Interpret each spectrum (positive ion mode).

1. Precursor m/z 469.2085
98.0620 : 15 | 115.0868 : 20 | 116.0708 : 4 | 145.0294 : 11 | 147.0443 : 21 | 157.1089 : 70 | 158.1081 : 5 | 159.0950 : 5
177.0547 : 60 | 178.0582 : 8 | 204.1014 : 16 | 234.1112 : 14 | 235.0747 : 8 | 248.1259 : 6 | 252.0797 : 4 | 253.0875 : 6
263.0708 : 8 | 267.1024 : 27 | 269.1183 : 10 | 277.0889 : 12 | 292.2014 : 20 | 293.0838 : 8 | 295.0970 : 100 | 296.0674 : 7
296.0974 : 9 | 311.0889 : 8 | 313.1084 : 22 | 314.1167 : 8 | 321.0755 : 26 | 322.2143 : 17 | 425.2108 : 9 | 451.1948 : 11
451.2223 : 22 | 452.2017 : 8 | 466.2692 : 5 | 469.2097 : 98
Reads as calcium adduct ion (CaC18H36N3O7Na+). tR 3.9 min.

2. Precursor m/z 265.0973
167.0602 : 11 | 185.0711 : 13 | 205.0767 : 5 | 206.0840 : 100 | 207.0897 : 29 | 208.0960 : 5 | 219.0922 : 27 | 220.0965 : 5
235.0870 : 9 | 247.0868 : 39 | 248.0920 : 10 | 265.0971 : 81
Likely Perlolyrine, OCc1ccc(-c2nccc3c2[nH]c2ccccc23)o1 (C16H12N2O2, [M+H]+). tR 3.9 min.
Possible structures for C16H12N2O2 [M+H]+ (probability): Perlolyrine, OCc1ccc(-c2nccc3c2[nH]c2ccccc23)o1 0.74; other 0.26
Peak assignments: 265.0971 = precursor; 247.0868 = C16H11N2O+; 235.0870 = C15H11N2O+; 219.0922 = C15H11N2+; 206.0840 = C14H10N2+•; 205.0767 = C14H9N2+; 185.0711 = C11H9N2O+; 167.0602 = C11H7N2+

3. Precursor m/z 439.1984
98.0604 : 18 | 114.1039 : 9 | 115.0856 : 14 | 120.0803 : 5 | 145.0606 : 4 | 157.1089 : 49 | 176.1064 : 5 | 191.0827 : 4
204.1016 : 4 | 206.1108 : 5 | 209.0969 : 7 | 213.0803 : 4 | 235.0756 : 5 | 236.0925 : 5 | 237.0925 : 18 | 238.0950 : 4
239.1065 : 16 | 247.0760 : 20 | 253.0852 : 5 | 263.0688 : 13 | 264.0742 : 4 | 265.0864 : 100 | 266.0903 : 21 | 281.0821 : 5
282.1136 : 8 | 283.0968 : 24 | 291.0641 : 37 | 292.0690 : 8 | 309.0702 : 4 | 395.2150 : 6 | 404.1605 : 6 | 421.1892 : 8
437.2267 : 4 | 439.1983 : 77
[M+H]+ of C23H26N4O5; a weak lead is NC(N)=NCCCCNC(=O)C1c2cc(C=CC(=O)O)ccc2OC1c1ccc(O)cc1 or something close to it. tR 4.0 min.
Possible structures for C23H26N4O5 [M+H]+ (probability): NC(N)=NCCCCNC(=O)C1c2cc(C=CC(=O)O)ccc2OC1c1ccc(O)cc1 0.38; NC(N)=NCCCCNC(=O)C=Cc1ccc2c(c1)C(C(=O)O)C(c1ccc(O)cc1)O2 0.07; N=C(N)NCCCCNC(=O)C1C(=Cc2ccc(O)cc2)C(=O)OC1c1ccc(O)cc1 (in silico) 0.03; other 0.52
Peak assignments: 439.1983 = precursor; 404.1605 = C23H22N3O4+; 291.0641 = C16H9N3O3+•; 283.0968 = C17H15O4+; 282.1136 = C17H16NO3+; 281.0821 = C17H13O4+; 265.0864 = C17H13O3+; 263.0688 = C15H9N3O2+•; 247.0760 = C17H11O2+; 239.1065 = C16H15O2+; 236.0925 = C12H14NO4+; 235.0756 = C16H11O2+; 209.0969 = C15H13O+; 176.1064 = C11H14NO+; 157.1089 = C6H13N4O+; 120.0803 = C8H10N+; 98.0604 = C5H8NO+

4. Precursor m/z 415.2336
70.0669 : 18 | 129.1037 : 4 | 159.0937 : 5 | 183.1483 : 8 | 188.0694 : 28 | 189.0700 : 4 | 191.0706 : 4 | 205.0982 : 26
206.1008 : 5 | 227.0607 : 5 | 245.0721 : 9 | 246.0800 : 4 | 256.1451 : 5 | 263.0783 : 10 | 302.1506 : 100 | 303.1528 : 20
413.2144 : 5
[M+H]+ of C22H30N4O4; a weak lead is CCC(C)C(N)C(=O)N1CCCC1C(=O)NC(Cc1c[nH]c2ccccc12)C(=O)O or something close to it. Likely class: Carboxylic acids and derivatives. tR 4.0 min.
Possible structures for C22H30N4O4 [M+H]+ (probability): CCC(C)C(N)C(=O)N1CCCC1C(=O)NC(Cc1c[nH]c2ccccc12)C(=O)O 0.24; CC(C)CC(N)C(=O)N1CCCC1C(=O)NC(Cc1c[nH]c2ccccc12)C(=O)O 0.16; other 0.60
Peak assignments: 302.1506 = C16H20N3O3+; 263.0783 = C11H11N4O4+; 256.1451 = C15H18N3O+; 205.0982 = C11H13N2O2+; 191.0706 = C11H11O3+; 188.0694 = C9H8N4O+•

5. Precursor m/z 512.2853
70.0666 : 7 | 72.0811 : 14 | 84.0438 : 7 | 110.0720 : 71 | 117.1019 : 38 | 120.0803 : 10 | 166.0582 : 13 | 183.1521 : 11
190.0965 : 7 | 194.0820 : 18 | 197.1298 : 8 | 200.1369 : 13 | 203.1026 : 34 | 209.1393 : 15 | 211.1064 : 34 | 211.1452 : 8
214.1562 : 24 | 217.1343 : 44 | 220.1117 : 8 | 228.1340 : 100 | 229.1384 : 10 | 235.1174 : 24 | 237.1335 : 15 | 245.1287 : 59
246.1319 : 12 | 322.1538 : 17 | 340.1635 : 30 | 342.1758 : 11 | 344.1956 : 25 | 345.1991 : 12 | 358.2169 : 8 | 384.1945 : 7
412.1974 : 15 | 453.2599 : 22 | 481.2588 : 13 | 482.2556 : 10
By mass alone: 120.0803 C8H10N+, 117.1019 C5H13N2O+, 72.0811 C4H10N+. tR 4.1 min.

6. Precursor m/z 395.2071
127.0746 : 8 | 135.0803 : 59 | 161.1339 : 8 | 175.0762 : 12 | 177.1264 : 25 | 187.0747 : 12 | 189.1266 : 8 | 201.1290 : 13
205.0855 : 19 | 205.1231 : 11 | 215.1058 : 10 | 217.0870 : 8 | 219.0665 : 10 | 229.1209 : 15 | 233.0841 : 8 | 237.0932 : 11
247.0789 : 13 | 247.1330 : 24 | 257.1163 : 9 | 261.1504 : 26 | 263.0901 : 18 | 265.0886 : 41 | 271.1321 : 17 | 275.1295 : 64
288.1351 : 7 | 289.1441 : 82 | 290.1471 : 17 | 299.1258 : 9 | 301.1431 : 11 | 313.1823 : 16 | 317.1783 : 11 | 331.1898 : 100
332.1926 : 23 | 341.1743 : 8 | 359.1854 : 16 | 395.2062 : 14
Precursor loses 2 H2O to 359.1854. By mass alone: 135.0803 C9H11O+. tR 4.2 min.

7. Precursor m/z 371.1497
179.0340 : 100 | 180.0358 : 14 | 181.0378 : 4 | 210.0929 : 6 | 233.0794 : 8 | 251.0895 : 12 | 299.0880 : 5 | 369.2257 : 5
C21H23O6+; most likely C21H22O6 as [M+H]+. No structure assigned. A better scan would help confirm this. tR 4.5 min.
Peak assignments: 179.0340 = C9H7O4+

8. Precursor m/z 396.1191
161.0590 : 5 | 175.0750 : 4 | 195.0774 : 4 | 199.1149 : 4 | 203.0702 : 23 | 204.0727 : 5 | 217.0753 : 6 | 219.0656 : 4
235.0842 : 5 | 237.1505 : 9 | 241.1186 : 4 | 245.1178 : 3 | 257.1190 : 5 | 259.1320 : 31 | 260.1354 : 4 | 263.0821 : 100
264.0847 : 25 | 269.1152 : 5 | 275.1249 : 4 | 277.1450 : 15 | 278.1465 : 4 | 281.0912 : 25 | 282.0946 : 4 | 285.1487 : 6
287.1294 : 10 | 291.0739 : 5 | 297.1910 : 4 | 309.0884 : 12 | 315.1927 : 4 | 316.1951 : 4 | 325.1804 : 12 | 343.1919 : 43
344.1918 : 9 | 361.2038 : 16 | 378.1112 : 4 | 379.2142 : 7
C20H18N3O6+; most likely C20H17N3O6 as [M+H]+. No structure assigned. tR 4.6 min.

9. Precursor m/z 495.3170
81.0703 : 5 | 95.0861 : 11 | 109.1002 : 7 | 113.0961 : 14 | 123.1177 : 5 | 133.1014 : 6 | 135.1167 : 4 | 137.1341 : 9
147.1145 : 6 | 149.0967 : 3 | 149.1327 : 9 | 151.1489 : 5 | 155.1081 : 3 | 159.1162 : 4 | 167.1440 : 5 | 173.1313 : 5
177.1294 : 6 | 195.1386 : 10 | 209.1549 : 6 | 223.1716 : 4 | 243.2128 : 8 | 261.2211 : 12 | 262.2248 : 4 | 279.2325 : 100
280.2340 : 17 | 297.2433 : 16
By mass alone: 151.1489 C11H19+, 149.1327 C11H17+, 133.1014 C10H13+, 113.0961 C7H13O+, 95.0861 C7H11+, 81.0703 C6H9+. tR 4.9 min.

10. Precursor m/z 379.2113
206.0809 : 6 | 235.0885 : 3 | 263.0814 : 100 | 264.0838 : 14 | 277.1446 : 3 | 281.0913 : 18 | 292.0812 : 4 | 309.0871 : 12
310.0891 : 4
Ion formula probably C21H31O6+. This ion alone may not settle the call. Much of the strong signal is not assigned to this ion. tR 5.1 min.

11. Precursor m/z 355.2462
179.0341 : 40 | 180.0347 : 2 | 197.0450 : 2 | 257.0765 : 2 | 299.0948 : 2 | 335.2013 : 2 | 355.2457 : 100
The ion is C18H36NaO5+. This ion alone may not settle the call. tR 5.4 min.

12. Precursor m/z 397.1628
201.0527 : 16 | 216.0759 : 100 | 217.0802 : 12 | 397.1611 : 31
Likely C=CCc1cc(OC)c(OC(C)C(O)c2ccc(O)c(OC)c2)c(OC)c1 (C21H26O6, [M+Na]+). tR 6.2 min.
Possible structures for C21H26O6 [M+Na]+ (probability): C=CCc1cc(OC)c(OC(C)C(O)c2ccc(O)c(OC)c2)c(OC)c1 0.78; other 0.22
Peak assignments: 397.1611 = precursor; 216.0759 = C11H13NaO3+•; 201.0527 = C10H10NaO3+

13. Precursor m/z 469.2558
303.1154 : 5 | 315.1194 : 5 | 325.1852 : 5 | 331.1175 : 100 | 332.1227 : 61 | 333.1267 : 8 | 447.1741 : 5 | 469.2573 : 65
C26H38NaO6+; most likely C26H38O6 as [M+Na]+. No structure assigned. tR 6.4 min.

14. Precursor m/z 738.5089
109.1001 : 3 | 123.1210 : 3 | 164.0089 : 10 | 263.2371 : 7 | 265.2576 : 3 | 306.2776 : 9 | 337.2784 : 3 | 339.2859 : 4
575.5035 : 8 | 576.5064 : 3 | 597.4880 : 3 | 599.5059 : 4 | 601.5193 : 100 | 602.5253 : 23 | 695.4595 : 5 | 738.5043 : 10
C39H74NNaO8P+; most likely C39H74NO8P as [M+Na]+. No structure assigned. Likely class: Glycerophospholipids. tR 9.8 min.
Peak assignments: 738.5043 = precursor; 306.2776 = C18H37NNaO+; 263.2371 = C18H31O+; 164.0089 = C2H8NNaO4P+

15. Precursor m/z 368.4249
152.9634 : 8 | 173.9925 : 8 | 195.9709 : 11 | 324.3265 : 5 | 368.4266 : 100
Ion formula probably C25H54N+. A better scan would help confirm this. tR 12.2 min.

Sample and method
Source given for the study: food fermentation metagenome
Mass spectrometer: maXis
Preparation in this study: Standard ethanol extraction; C18 reversed-phase UHPLC; Bruker maXis Impact QTOF, positive mode data-dependent MS/MS.
This injection: extract: ethanol; beverage type: grain/grass; method: C18 UHPLC, positive mode, maXis Impact
Study: GFOP - Food - Beverage - plate28 beverage
Tags: food, beverage, GFOP
